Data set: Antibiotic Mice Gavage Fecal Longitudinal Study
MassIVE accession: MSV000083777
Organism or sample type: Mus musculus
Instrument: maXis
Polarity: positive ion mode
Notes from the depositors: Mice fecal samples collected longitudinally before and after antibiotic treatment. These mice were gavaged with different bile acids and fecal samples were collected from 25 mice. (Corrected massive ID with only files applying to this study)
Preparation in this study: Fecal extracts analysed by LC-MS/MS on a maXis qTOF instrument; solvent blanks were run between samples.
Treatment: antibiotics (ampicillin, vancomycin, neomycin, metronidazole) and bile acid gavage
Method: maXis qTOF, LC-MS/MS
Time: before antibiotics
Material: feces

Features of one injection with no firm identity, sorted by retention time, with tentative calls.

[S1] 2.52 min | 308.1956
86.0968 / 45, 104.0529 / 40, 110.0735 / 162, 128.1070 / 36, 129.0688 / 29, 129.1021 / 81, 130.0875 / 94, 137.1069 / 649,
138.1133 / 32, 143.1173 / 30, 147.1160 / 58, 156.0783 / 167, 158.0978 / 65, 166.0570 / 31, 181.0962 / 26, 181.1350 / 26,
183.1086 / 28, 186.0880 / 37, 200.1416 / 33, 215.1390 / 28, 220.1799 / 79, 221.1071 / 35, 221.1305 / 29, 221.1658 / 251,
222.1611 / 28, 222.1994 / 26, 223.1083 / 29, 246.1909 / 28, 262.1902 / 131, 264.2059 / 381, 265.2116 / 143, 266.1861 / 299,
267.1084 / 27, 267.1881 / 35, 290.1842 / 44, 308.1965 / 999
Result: Likely formula C16H25N3O3 ([M+H]+, ion C16H26N3O3+). A better scan would help confirm this. (p = 0.84).
Fragment ions: 86.0968: C5H12N+ | 128.1070: C7H14NO+ | 129.0688: C10H9+ | 129.1021: C6H13N2O+ | 137.1069: C8H13N2+ | 143.1173: C7H15N2O+ | 147.1160: C11H15+ | 181.0962: C9H13N2O2+ | 186.0880: C7H12N3O3+ | 215.1390: C10H19N2O3+ | 220.1799: C13H22N3+ | 221.1658: C13H21N2O+ | 223.1083: C11H15N2O3+ | 262.1902: C15H24N3O+ | 264.2059: C15H26N3O+ | 266.1861: C14H24N3O2+ | 290.1842: C16H24N3O2+ | 308.1965: precursor

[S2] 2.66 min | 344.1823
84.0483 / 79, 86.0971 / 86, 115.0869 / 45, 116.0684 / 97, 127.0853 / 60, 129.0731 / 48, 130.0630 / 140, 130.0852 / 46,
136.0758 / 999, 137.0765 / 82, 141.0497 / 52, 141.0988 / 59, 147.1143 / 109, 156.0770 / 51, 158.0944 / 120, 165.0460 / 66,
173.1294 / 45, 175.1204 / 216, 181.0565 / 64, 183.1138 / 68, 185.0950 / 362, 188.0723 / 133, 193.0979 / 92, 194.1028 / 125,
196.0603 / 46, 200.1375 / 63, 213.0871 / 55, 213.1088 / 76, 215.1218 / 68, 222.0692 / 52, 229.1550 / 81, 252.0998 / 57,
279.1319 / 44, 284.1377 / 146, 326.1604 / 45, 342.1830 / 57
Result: Ion formula probably C18H27NNaO4+. (p = 0.54).
Possible structures for C18H27NO4 [M+Na]+ (probability): N-(7-methyl)octanoyl tyrosine, CC(C)CCCCCC(=O)NC(Cc1ccc(O)cc1)C(=O)O 0.15 | Tyr-C9:0, CCCCCCCCC(=O)NC(Cc1ccc(O)cc1)C(=O)O 0.06 | something else 0.79
Fragment ions: 86.0971: C5H12N+ | 130.0630: C7H9NNa+ | 130.0852: C6H12NO2+ | 136.0758: C8H10NO+ | 158.0944: C9H13NNa+ | 185.0950: C13H13O+ | 196.0603: C9H10NO4+ | 213.0871: C12H14NaO2+ | 213.1088: C9H18NaO4+ | 229.1550: C14H22NaO+ | 284.1377: C16H21NaO3+•

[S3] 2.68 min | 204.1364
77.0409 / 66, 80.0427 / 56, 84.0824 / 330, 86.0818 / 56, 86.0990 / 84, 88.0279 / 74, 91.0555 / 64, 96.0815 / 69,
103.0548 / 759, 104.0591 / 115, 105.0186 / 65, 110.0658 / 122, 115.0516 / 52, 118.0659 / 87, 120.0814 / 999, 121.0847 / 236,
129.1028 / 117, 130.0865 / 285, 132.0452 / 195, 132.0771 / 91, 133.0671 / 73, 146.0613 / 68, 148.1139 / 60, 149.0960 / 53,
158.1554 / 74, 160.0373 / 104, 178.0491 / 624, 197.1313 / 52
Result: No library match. Formula: undetermined. Low-mass fragments fit 130.0865 C6H12NO2+, 129.1028 C6H13N2O+, 96.0815 C6H10N+.

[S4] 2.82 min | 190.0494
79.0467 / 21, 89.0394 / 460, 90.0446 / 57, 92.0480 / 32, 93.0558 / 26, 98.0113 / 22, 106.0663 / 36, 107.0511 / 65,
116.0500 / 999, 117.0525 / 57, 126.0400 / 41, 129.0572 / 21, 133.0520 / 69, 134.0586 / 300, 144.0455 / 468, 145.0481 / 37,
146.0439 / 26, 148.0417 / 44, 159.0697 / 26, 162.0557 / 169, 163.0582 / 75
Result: Likely Kynurenic acid, O=C(O)c1cc(=O)c2ccccc2[nH]1 (C10H7NO3, [M+H]+). Class: Quinolines and derivatives. A better scan would help confirm this. (p = 0.81).
Possible structures for C10H7NO3 [M+H]+ (probability): Kynurenic acid, O=C(O)c1cc(=O)c2ccccc2[nH]1 0.81 | something else 0.19
Fragment ions: 89.0394: C7H5+ | 116.0500: C8H6N+ | 162.0557: C9H8NO2+

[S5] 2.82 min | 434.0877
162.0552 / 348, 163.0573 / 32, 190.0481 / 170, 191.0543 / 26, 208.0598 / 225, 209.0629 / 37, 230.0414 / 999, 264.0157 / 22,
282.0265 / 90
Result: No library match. Tentative formulas, best first: C20H20NO8S+ (97% of fragment height).

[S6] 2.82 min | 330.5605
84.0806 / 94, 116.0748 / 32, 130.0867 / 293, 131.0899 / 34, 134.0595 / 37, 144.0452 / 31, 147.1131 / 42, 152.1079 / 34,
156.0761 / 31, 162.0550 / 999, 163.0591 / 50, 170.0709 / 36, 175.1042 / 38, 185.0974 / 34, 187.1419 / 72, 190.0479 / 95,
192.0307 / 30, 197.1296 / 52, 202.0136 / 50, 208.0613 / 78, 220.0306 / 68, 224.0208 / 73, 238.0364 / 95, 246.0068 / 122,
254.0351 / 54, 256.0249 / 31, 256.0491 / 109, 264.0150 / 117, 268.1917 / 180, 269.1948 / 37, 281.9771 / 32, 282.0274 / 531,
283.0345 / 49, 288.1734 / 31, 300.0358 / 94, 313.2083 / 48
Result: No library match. Formula: undetermined. Low-mass fragments fit 130.0867 C6H12NO2+, 84.0806 C5H10N+.

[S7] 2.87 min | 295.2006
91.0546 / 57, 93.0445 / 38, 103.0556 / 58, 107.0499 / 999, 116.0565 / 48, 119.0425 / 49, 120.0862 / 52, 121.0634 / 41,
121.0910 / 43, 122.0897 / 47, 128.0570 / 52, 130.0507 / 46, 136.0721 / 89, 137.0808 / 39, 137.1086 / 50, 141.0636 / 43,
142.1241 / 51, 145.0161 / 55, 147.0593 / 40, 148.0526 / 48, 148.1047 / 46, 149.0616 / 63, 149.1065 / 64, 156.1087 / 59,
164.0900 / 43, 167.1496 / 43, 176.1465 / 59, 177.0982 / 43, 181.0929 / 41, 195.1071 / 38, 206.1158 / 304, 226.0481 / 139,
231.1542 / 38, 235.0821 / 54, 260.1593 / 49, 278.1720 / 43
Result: Likely formula C16H26N2O3 ([M+H]+, ion C16H27N2O3+). (p = 0.77).
Fragment ions: 91.0546: C7H7+ | 107.0499: C7H7O+ | 149.1065: C9H13N2+

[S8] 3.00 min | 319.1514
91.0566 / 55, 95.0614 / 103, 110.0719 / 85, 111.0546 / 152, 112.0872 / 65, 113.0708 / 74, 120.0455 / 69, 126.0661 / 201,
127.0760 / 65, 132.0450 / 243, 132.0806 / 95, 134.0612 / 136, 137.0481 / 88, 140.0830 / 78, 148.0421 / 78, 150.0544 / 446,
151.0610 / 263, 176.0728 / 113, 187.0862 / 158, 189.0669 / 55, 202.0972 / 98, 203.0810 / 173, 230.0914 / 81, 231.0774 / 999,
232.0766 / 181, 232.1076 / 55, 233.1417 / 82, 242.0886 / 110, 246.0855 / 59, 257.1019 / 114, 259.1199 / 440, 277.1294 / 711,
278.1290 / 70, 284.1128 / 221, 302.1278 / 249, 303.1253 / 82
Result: Likely formula C14H18N6O3 ([M+H]+, ion C14H19N6O3+). (p = 0.77).
Fragment ions: 110.0719: C5H8N3+ | 111.0546: C5H7N2O+ | 112.0872: C5H10N3+ | 113.0708: C5H9N2O+ | 126.0661: C5H8N3O+ | 127.0760: C7H11O2+ | 132.0450: C8H6NO+ | 132.0806: C9H10N+ | 150.0544: C8H8NO2+ | 151.0610: C6H7N4O+ | 187.0862: C11H11N2O+ | 202.0972: C11H12N3O+ | 203.0810: C11H11N2O2+ | 230.0914: C12H12N3O2+ | 231.0774: C12H11N2O3+ | 232.1076: C12H14N3O2+ | 257.1019: C13H13N4O2+ | 259.1199: C13H15N4O2+ | 277.1294: C13H17N4O3+ | 284.1128: C14H14N5O2+

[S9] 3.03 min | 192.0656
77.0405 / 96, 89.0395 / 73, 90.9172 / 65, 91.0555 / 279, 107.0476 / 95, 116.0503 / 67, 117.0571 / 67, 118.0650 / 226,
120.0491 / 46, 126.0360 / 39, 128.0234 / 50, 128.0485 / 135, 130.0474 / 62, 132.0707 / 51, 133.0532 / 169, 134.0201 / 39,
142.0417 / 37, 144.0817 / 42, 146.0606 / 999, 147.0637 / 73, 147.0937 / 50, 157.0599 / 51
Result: Likely (2-oxo-2,3-dihydro-1H-indol-3-yl)acetic acid, O=C(O)CC1C(O)=Nc2ccccc21 (C10H9NO3, [M+H]+). Class: Indoles and derivatives. A better scan would help confirm this. (p = 0.82).
Possible structures for C10H9NO3 [M+H]+ (probability): (2-oxo-2,3-dihydro-1H-indol-3-yl)acetic acid, O=C(O)CC1C(O)=Nc2ccccc21 0.82 | something else 0.18
Fragment ions: 116.0503: C8H6N+ | 118.0650: C8H8N+ | 128.0485: C9H6N+ | 146.0606: C9H8NO+

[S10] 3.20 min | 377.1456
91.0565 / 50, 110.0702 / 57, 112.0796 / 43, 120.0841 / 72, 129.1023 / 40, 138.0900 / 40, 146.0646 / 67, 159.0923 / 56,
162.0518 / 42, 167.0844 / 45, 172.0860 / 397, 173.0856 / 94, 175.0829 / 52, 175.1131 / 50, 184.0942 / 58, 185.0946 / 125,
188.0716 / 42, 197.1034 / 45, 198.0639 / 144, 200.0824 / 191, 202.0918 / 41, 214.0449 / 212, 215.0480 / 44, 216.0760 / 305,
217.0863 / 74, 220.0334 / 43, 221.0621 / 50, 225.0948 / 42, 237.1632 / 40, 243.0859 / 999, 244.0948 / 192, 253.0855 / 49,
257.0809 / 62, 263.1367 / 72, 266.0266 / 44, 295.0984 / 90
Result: [M+H]+ of C17H20N4O6; best candidate, uncertain: Riboflavin, Cc1cc2nc3c(=O)[nH]c(=O)nc-3n(CC(O)C(O)C(O)CO)c2cc1C. Class: Pteridines and derivatives. (p = 0.66).
Possible structures for C17H20N4O6 [M+H]+ (probability): Riboflavin, Cc1cc2nc3c(=O)[nH]c(=O)nc-3n(CC(O)C(O)C(O)CO)c2cc1C 0.66 | Cc1cc2nc3[nH]c(=O)n(CC(O)C(O)C(O)CO)c(=O)c3nc2cc1C 0.08 | Cc1cc2nc(-c3nnco3)c(=O)n(CC(O)C(O)C(O)CO)c2cc1C 0.07 | Cc1cc2nc3c(=O)[nH]c(=O)[nH]c3nc2cc1CCC(O)C(O)C(O)CO 0.03 | something else 0.16
Fragment ions: 110.0702: C5H8N3+ | 159.0923: C10H11N2+ | 167.0844: C13H11+ | 172.0860: C10H10N3+ | 175.0829: C5H11N4O3+ | 185.0946: C11H11N3+• | 197.1034: C8H13N4O2+ | 198.0639: C8H10N2O4+• | 200.0824: C11H10N3O+ | 214.0449: C7H8N3O5+ | 216.0760: C11H10N3O2+ | 217.0863: C13H13O3+

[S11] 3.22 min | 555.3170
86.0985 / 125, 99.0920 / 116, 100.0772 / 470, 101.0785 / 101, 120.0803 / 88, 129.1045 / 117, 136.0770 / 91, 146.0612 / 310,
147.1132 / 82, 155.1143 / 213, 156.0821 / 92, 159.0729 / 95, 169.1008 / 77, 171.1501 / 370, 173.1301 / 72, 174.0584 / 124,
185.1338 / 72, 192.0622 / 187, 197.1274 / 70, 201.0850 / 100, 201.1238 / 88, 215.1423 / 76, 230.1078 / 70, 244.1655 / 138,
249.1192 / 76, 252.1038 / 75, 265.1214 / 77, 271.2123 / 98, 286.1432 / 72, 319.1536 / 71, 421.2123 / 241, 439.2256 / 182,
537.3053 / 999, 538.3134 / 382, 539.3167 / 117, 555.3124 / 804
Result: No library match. Formula: undetermined. Mass differences fit H2O to 537.3053. Low-mass fragments fit 169.1008 C13H13+, 120.0803 C8H10N+, 99.0920 C5H11N2+.

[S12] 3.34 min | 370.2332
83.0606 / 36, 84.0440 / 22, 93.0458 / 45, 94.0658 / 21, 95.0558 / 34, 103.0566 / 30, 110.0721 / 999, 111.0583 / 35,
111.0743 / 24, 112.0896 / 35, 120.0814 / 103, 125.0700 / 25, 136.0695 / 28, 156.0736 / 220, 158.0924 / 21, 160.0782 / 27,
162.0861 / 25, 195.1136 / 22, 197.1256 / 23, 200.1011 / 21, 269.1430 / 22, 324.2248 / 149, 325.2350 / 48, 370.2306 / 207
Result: Ion formula probably C18H32N3O5+. A better scan would help confirm this. (p = 0.81).
Fragment ions: 120.0814: C8H10N+ | 370.2306: precursor

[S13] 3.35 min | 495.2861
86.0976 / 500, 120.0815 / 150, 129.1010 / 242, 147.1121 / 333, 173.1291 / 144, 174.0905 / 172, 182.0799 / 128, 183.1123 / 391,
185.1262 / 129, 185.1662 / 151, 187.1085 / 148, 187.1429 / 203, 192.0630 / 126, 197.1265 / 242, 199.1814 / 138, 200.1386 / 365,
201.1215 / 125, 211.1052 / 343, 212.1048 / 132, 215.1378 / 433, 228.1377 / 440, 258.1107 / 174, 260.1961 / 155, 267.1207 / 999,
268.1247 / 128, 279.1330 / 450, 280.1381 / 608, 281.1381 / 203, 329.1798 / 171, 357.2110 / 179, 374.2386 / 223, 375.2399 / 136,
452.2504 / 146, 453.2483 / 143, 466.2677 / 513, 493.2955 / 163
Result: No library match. Formula: undetermined. Low-mass fragments fit 147.1121 C6H15N2O2+, 120.0815 C8H10N+. Often a marker: 120.0815 (phenylalanine immonium); isomers are possible.

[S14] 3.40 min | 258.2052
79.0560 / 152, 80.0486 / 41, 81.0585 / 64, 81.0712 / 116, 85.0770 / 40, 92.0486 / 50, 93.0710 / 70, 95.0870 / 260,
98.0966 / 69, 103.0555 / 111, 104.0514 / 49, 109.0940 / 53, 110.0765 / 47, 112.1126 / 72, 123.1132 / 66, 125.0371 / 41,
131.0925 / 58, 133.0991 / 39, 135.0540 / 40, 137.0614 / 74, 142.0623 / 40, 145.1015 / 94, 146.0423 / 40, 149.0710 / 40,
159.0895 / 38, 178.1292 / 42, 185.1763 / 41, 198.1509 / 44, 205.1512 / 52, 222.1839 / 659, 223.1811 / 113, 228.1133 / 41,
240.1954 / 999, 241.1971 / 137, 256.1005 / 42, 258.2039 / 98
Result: Ion formula probably C14H28NO3+. (p = 0.87).
Fragment ions: 80.0486: C5H6N+ | 92.0486: C6H6N+ | 98.0966: C6H12N+ | 112.1126: C7H14N+ | 145.1015: C11H13+ | 222.1839: C14H24NO+ | 240.1954: C14H26NO2+ | 258.2039: precursor

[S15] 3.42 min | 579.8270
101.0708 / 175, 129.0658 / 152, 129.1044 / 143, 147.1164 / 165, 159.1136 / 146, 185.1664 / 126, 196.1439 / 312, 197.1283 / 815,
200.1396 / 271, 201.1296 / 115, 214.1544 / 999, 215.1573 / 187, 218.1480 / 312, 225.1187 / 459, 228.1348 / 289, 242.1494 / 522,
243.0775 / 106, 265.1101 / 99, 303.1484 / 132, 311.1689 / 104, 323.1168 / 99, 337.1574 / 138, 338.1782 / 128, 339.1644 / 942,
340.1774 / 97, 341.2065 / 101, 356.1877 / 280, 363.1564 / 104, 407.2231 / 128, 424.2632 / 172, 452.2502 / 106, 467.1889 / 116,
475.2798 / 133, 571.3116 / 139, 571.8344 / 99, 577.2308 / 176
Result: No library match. Formula: undetermined. Low-mass fragments fit 147.1164 C11H15+, 101.0708 C4H9N2O+.

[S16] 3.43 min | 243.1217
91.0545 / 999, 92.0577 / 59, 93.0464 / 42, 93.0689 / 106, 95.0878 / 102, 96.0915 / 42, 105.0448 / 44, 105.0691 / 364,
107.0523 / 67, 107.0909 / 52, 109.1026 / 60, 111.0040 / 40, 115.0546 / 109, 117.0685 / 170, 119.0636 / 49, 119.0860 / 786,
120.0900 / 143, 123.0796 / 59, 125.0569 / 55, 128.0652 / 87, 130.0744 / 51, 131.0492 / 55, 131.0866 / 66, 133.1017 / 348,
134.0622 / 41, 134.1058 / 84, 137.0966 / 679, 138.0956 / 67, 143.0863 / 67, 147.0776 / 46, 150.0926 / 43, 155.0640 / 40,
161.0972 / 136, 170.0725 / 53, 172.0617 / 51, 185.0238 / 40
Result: Ion formula probably C12H19O5+. (p = 0.74).
Fragment ions: 91.0545: C7H7+ | 93.0689: C7H9+ | 105.0691: C8H9+ | 115.0546: C9H7+ | 119.0860: C9H11+ | 123.0796: C8H11O+ | 131.0492: C9H7O+ | 133.1017: C10H13+ | 137.0966: C9H13O+ | 143.0863: C11H11+
